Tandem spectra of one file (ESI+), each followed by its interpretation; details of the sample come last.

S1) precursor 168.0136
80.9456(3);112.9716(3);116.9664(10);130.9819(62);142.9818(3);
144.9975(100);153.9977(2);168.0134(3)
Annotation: Reads as inorganic or metal-containing ion. A better scan would help confirm this. (p = 0.78). Eluted at 0.8 min.

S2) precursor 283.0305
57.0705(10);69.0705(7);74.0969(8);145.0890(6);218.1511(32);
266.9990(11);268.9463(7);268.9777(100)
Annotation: Reads as inorganic or metal-containing ion. A better scan would help confirm this. (p = 0.78). Eluted at 0.8 min.

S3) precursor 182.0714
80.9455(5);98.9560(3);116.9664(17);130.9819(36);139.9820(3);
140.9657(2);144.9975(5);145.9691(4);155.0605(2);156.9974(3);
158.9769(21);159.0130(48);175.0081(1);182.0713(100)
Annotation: Reads as inorganic or metal-containing ion. A better scan would help confirm this. (p = 0.78). Eluted at 0.9 min.

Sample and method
Acquired on: Q Exactive HF
Sample: run type: blank
Data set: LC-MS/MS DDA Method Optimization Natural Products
